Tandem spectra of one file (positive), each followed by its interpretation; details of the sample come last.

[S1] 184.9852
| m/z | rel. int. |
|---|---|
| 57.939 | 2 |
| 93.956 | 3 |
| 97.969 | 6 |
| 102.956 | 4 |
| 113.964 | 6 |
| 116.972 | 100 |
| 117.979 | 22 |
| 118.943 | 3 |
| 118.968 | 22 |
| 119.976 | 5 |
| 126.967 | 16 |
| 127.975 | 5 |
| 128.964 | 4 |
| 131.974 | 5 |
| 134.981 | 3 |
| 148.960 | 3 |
Likely inorganic or metal-containing ion. Eluted at 12.2 min.

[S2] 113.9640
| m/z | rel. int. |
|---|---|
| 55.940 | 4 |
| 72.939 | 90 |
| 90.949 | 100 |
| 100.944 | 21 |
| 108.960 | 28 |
Likely inorganic or metal-containing ion. Eluted at 12.4 min.

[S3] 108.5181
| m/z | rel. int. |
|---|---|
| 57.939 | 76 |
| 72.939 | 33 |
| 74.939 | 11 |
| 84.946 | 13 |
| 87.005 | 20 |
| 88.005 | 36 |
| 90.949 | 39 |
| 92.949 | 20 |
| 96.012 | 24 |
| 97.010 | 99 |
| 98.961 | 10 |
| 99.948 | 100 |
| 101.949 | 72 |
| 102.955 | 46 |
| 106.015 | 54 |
Likely inorganic or metal-containing ion. This scan alone may not settle the call. Eluted at 12.2 min.

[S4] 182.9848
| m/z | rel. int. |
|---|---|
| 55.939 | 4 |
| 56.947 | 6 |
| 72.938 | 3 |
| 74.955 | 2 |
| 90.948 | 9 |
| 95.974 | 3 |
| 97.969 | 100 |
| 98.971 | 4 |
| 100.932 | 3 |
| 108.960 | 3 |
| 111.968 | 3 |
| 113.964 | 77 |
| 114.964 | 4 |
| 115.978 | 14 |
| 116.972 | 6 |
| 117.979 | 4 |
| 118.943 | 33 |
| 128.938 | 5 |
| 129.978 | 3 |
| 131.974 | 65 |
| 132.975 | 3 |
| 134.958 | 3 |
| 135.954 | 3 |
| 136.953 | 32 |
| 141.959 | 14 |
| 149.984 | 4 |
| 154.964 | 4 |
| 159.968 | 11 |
Likely inorganic or metal-containing ion. Eluted at 12.4 min.

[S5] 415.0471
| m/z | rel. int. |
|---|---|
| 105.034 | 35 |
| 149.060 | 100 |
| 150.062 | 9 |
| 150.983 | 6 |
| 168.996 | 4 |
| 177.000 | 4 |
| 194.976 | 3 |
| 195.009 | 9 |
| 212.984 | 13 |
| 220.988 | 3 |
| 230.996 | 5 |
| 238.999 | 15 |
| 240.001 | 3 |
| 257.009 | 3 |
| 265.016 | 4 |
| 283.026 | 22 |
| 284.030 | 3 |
Candidate ion formulas, none certain: C15H15N2O10S+ (score 0.14, explains 100%). Eluted at 12.4 min.

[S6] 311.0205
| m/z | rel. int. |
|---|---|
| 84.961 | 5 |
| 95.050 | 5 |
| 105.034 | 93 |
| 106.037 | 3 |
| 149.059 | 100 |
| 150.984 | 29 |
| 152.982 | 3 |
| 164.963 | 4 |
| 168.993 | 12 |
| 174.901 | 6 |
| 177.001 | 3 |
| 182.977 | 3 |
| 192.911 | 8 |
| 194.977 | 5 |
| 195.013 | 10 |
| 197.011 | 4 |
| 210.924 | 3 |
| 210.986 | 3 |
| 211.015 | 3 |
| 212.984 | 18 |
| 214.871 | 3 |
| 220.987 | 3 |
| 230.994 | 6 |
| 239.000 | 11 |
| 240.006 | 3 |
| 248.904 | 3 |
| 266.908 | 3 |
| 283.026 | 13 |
Neutral losses: CO to 283.026. Candidate ion formulas, none certain: C11H12NaO7S+ (score 0.29, explains 86%). Eluted at 12.5 min.

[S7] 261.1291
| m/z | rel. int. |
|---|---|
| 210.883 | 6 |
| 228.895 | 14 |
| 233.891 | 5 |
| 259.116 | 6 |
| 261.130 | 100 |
Likely inorganic or metal-containing ion. This scan alone may not settle the call. Eluted at 12.1 min.

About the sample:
Organism or sample type: Homo sapiens
Instrument: maXis
Preparation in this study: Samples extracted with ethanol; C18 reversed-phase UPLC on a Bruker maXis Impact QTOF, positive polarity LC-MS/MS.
This injection: method: C18 RP-UPLC maXis Impact positive mode; material: oral cavity swab; clinical group: healthy late preterm infant
MassIVE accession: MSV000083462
